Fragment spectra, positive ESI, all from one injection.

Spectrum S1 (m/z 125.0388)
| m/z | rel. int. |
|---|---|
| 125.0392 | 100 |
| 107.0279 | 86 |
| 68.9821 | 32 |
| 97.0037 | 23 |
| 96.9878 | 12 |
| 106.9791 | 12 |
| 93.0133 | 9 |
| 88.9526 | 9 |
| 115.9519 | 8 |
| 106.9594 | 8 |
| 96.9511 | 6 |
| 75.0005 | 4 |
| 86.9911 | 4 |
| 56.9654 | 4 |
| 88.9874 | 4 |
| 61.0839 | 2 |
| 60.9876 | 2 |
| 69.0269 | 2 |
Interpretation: Probably not a sample metabolite as such: aluminium adduct ion, AlC2H10O4+. RT 1317 s.

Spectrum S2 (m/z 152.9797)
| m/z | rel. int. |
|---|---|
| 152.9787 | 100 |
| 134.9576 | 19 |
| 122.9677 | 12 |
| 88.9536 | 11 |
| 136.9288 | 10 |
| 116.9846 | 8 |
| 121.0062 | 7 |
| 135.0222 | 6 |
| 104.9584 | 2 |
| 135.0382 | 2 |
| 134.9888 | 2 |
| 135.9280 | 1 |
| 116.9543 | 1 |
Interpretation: Reads as inorganic or metal-containing ion. RT 1315 s.

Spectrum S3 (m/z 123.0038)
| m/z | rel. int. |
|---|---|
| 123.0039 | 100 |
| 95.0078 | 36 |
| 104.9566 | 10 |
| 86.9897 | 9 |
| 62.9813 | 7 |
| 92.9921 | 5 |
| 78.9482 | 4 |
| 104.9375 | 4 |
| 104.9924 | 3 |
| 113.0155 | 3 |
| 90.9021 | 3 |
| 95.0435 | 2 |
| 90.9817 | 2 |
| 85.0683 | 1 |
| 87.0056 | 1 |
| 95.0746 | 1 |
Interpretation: Neutral losses: CO to 95.0078, CH2O to 92.9921, C2H4O2 to 62.9813. RT 1316 s.

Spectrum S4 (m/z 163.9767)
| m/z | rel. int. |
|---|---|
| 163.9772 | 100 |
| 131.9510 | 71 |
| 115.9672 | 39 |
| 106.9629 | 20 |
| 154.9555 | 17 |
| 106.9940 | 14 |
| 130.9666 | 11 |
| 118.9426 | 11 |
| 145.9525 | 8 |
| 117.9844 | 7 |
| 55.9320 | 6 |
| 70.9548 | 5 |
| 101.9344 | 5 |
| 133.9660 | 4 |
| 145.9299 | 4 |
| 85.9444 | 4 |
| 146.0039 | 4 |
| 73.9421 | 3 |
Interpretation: Reads as inorganic or metal-containing ion. RT 1313 s.

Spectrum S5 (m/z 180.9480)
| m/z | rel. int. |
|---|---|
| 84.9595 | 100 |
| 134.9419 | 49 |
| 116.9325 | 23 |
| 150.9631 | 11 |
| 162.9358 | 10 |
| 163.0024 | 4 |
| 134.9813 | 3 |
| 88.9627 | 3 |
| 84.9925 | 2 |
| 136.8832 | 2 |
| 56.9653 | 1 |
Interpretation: Reads as inorganic or metal-containing ion. RT 1326 s.

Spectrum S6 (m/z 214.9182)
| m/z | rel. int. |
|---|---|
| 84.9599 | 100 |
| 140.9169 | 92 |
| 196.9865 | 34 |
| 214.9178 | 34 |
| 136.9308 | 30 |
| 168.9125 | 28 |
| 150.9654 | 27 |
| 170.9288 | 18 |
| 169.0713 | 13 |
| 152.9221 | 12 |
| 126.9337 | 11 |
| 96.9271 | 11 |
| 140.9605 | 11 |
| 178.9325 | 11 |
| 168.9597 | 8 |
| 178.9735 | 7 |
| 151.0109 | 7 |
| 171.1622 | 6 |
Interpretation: Reads as inorganic or metal-containing ion. RT 1321 s.

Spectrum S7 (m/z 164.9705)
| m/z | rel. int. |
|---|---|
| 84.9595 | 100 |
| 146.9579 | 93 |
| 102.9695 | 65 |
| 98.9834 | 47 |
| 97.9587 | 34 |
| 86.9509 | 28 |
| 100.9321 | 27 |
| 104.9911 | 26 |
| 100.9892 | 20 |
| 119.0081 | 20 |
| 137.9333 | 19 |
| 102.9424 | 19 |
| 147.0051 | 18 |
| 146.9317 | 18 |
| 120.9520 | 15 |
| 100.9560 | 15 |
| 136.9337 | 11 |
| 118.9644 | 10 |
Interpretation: Reads as inorganic or metal-containing ion. RT 1323 s.

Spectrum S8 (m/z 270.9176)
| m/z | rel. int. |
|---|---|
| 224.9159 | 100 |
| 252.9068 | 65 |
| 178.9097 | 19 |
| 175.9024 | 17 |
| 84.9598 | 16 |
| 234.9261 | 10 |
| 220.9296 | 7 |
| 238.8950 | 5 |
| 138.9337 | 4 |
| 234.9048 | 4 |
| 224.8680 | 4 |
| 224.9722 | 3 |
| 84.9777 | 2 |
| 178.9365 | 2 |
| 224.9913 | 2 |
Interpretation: Reads as inorganic or metal-containing ion. RT 1327 s.

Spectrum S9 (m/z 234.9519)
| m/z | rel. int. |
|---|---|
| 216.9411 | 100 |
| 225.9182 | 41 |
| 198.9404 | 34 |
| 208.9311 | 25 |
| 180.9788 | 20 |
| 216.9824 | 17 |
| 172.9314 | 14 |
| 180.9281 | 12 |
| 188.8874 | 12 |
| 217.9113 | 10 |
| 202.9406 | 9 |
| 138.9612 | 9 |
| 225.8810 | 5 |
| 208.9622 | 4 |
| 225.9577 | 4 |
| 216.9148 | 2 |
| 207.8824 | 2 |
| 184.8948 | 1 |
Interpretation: Reads as inorganic or metal-containing ion. This scan alone may not settle the call. RT 1314 s.

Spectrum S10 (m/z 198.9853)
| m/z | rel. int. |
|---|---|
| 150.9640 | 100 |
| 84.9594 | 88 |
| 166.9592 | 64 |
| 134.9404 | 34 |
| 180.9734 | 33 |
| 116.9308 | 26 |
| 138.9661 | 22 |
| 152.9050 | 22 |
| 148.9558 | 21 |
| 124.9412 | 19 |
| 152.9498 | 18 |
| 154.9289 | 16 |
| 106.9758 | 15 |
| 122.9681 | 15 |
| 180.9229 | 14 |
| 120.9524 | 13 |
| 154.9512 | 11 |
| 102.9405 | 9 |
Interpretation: Reads as inorganic or metal-containing ion. RT 1325 s.

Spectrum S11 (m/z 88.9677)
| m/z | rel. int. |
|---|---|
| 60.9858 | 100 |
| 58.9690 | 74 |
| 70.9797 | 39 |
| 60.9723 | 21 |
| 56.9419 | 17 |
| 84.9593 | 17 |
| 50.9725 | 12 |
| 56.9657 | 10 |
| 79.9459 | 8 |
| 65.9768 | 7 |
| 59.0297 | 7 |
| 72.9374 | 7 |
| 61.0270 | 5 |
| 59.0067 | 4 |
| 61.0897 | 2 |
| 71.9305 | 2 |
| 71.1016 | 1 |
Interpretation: Reads as inorganic or metal-containing ion. RT 1325 s.

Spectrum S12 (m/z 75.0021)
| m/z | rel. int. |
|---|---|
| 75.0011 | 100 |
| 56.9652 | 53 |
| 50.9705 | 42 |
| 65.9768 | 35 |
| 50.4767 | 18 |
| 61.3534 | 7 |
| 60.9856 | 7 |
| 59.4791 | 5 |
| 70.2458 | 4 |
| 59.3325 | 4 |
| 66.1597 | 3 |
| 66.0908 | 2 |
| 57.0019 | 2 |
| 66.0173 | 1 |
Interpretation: Reads as inorganic or metal-containing ion. This scan alone may not settle the call. RT 1329 s.

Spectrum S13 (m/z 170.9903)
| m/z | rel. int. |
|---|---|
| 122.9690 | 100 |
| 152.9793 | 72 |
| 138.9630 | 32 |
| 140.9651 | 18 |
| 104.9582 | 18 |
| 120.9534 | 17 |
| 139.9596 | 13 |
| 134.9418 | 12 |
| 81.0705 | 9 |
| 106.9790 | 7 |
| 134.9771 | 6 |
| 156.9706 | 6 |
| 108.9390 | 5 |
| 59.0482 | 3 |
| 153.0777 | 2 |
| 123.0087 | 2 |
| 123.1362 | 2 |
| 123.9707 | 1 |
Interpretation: Reads as inorganic or metal-containing ion. RT 1317 s.

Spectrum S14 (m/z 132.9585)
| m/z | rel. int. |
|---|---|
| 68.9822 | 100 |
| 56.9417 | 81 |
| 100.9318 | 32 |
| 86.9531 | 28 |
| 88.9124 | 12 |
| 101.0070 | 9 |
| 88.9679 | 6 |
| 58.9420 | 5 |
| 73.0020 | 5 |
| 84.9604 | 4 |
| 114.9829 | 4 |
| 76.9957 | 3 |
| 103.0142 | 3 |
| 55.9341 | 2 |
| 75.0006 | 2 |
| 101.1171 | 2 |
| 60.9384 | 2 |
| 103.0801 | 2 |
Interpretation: Reads as inorganic or metal-containing ion. RT 1321 s.

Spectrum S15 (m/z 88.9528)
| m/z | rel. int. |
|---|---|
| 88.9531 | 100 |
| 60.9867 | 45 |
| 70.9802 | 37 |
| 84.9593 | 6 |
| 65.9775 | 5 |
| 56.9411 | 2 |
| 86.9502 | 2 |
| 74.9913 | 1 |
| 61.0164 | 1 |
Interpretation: Reads as inorganic or metal-containing ion. RT 1330 s.

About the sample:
Source: Mus musculus
Instrument: 6545 Q-TOF LC/MS
Preparation in this study: BALF extracted with chloroform-methanol-water (1:3:1); LC-MS/MS on Agilent 6545 Q-TOF, Poroshell 120 SB-C18 column (2.1x100 mm, 2.7 um), positive mode.
Study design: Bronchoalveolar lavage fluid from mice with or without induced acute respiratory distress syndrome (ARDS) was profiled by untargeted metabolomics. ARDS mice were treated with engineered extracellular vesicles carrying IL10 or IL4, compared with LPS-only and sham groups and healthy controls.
Treatment: LPS ARDS plus IL10 engineered EVs
Health: ARDS model
Extract: chloroform-methanol-water (1:3:1)
Latitude and longitude as deposited: 40.00 N, 83.02 W
Material: bronchoalveolar lavage fluid
Title: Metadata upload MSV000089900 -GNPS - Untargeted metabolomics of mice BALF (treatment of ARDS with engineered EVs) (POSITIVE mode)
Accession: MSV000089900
